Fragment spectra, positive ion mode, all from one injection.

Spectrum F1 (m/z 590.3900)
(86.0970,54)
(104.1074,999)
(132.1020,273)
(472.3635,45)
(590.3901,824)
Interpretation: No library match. Ranked ion formulas (unconfirmed): C30H56NO10+ (100% of fragment height). Fragments with one fitting formula: 132.1020 C6H14NO2+, 104.1074 C5H14NO+, 86.0970 C5H12N+. Often a marker: 104.1074 (choline); isomers are possible. Eluted at 10.4 min.

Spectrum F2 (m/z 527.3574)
(79.0548,93) <C6H7+>
(81.0704,142) <C6H9+>
(91.0547,111) <C7H7+>
(93.0704,159) <C7H9+>
(95.0496,63) <C6H7O+>
(95.0860,282) <C7H11+>
(97.0652,155) <C6H9O+>
(101.0601,73) <C5H9O2+>
(105.0702,168) <C8H9+>
(107.0858,132) <C8H11+>
(109.0651,61) <C7H9O+>
(109.1015,146) <C8H13+>
(119.0857,360) <C9H11+>
(121.1013,122)
(123.0806,517)
(131.0856,68) <C10H11+>
(133.1012,155)
(135.0805,77) <C9H11O+>
(135.1169,73) <C10H15+>
(137.0961,280)
(139.0753,68) <C8H11O2+>
(141.0909,554) <C8H13O2+>
(145.1012,86) <C11H13+>
(147.0804,213) <C10H11O+>
(147.1166,70) <C11H15+>
(149.0961,73) <C10H13O+>
(149.1325,59) <C11H17+>
(161.0960,99) <C11H13O+>
(165.0910,420) <C10H13O2+>
(183.1016,677) <C10H15O3+>
(189.1637,64) <C14H21+>
(191.1429,62) <C13H19O+>
(201.1120,999) <C10H17O4+>
(207.1013,101) <C12H15O3+>
(225.1117,187) <C12H17O4+>
(243.1223,133) <C12H19O5+>
Interpretation: Tentative composition C29H51O8+. Confidence 0.61. Eluted at 10.4 min.

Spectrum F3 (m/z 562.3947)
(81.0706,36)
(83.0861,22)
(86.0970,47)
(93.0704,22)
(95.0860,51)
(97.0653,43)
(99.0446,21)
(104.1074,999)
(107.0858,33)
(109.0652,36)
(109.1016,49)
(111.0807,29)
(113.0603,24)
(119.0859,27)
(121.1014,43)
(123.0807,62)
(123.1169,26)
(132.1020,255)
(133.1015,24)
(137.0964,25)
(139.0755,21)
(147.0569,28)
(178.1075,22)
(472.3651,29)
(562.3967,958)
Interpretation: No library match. Ranked ion formulas (unconfirmed): C29H56NO9+ (93% of fragment height). Assuming C29H56NO9+: assigned ions: 109.1016 C8H13+, 97.0653 C6H9O+, 95.0860 C7H11+. Eluted at 10.5 min.

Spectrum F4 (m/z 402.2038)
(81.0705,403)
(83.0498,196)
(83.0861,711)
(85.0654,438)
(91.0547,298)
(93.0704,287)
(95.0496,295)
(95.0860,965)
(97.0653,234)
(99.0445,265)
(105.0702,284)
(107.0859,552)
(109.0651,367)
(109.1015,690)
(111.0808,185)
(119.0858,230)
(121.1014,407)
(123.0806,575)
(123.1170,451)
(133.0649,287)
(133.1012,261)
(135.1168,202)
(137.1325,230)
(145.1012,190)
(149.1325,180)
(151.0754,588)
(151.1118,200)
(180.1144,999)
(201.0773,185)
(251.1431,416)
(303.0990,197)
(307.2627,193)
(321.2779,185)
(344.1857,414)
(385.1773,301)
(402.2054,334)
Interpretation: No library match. Ranked ion formulas (unconfirmed): C19H33NO6P+ (95% of fragment height). Losses from the precursor: NH3 to 385.1773. Fragments with one fitting formula: 151.1118 C10H15O+, 149.1325 C11H17+, 145.1012 C11H13+, 137.1325 C10H17+, 135.1168 C10H15+, 123.1170 C9H15+, 119.0858 C9H11+, 111.0808 C7H11O+, 109.1015 C8H13+, 109.0651 C7H9O+, 107.0859 C8H11+, 105.0702 C8H9+, 99.0445 C5H7O2+, 97.0653 C6H9O+, 95.0860 C7H11+, 95.0496 C6H7O+, 93.0704 C7H9+, 91.0547 C7H7+, 85.0654 C5H9O+, 83.0861 C6H11+, 83.0498 C5H7O+, 81.0705 C6H9+. Often a marker: 91.0547 (benzyl or tropylium); isomers are possible. Eluted at 10.3 min.

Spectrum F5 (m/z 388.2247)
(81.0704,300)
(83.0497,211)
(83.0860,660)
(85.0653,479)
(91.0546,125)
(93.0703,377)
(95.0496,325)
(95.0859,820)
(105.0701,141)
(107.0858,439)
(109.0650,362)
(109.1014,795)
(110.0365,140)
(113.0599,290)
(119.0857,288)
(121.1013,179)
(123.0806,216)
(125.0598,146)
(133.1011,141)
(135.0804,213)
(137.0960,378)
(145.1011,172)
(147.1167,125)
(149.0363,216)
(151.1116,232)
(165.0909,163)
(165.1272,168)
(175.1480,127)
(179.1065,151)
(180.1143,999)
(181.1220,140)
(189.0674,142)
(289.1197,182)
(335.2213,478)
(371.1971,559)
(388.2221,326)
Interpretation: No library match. No confident formula. Fragments with one fitting formula: 151.1116 C10H15O+, 147.1167 C11H15+, 145.1011 C11H13+, 135.0804 C9H11O+, 125.0598 C7H9O2+, 119.0857 C9H11+, 113.0599 C6H9O2+, 109.1014 C8H13+, 109.0650 C7H9O+, 107.0858 C8H11+, 105.0701 C8H9+, 95.0859 C7H11+, 95.0496 C6H7O+, 93.0703 C7H9+, 91.0546 C7H7+, 85.0653 C5H9O+, 83.0860 C6H11+, 83.0497 C5H7O+, 81.0704 C6H9+. Eluted at 10.4 min.

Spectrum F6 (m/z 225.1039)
(81.0705,81) <C6H9+>
(93.0703,51) <C7H9+>
(95.0860,113) <C7H11+>
(99.0445,84)
(105.0339,173) <C7H5O+>
(105.0703,95) <C8H9+>
(107.0858,103) <C8H11+>
(109.0652,84) <C7H9O+>
(109.1015,466) <C8H13+>
(119.0857,166) <C9H11+>
(121.1014,110)
(123.0806,120)
(123.1169,53) <C9H15+>
(131.0856,52) <C10H11+>
(133.0648,59) <C9H9O+>
(133.1012,109)
(143.0258,816) <C7H8ClO+>
(143.0854,42) <C11H11+>
(145.1012,190) <C11H13+>
(147.0805,115) <C10H11O+>
(147.1168,360) <C11H15+>
(149.0961,48) <C10H13O+>
(149.1325,83) <C11H17+>
(156.0933,125)
(157.0415,999) <C8H10ClO+>
(161.1324,104) <C12H17+>
(163.1117,57) <C11H15O+>
(165.0465,153) <C10H10Cl+>
(169.0414,239) <C9H10ClO+>
(171.1168,433) <C13H15+>
(172.1246,54)
(189.1273,662) <C13H17O+>
(189.1630,49)
(207.0934,315) <C13H16Cl+>
(207.1362,46)
(225.1058,340) <precursor>
Interpretation: Likely formula C13H17ClO ([M+H]+, ion C13H18ClO+). Confidence 0.88. Eluted at 10.4 min.

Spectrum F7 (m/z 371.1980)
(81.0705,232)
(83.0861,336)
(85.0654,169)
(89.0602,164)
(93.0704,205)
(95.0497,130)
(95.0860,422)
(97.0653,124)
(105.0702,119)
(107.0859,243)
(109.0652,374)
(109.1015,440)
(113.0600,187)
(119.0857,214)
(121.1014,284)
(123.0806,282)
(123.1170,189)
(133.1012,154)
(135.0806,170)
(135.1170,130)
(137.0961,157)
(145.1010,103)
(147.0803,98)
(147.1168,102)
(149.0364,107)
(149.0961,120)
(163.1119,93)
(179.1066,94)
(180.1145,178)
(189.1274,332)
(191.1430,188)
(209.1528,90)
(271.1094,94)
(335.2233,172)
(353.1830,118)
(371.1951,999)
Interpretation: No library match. Ranked ion formulas (unconfirmed): C19H32O5P+ (96% of fragment height). Losses from the precursor: HCl to 335.2233. Fragments with one fitting formula: 163.1119 C11H15O+, 149.0961 C10H13O+, 147.1168 C11H15+, 135.1170 C10H15+, 135.0806 C9H11O+, 123.1170 C9H15+, 119.0857 C9H11+, 113.0600 C6H9O2+, 109.1015 C8H13+, 109.0652 C7H9O+, 107.0859 C8H11+, 105.0702 C8H9+, 97.0653 C6H9O+, 95.0860 C7H11+, 95.0497 C6H7O+, 93.0704 C7H9+, 89.0602 C4H9O2+, 85.0654 C5H9O+, 83.0861 C6H11+, 81.0705 C6H9+. Often a marker: 89.0602 (polyethylene glycol unit); isomers are possible. Eluted at 10.5 min.

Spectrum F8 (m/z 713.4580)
(81.0705,51) <C6H9+>
(82.0658,109) <C5H8N+>
(91.0549,35)
(93.0704,38)
(94.0656,42) <C6H8N+>
(95.0860,54) <C7H11+>
(97.0287,39)
(97.0651,35)
(105.0703,43) <C8H9+>
(107.0859,44) <C8H11+>
(109.1016,36)
(119.0856,44) <C9H11+>
(121.1013,36)
(123.0808,36)
(126.0551,68) <C6H8NO2+>
(131.0855,33)
(133.1014,63)
(142.0501,48) <C6H8NO3+>
(144.0655,61) <C6H10NO3+>
(160.0605,115) <C6H10NO4+>
(160.1120,79) <C11H14N+>
(161.0961,268) <C11H13O+>
(162.0761,38)
(170.0448,108) <C7H8NO4+>
(178.1227,323) <C11H16NO+>
(188.0554,173) <C7H10NO5+>
(196.1336,40) <C11H18NO2+>
(206.0660,999) <C7H12NO6+>
(294.2792,39)
(384.1648,70)
(442.3673,53)
(454.3687,51) <C30H48NO2+>
(472.3798,80) <C30H50NO3+>
(490.3890,220) <C30H52NO4+>
(695.4485,117) <C37H63N2O10+>
(713.4653,114) <precursor>
Interpretation: Tentative composition C37H65N2O11+. Confidence 0.79. Eluted at 10.3 min.

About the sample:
Source given for the study: environmental samples
Acquired on: Q Exactive
Sample: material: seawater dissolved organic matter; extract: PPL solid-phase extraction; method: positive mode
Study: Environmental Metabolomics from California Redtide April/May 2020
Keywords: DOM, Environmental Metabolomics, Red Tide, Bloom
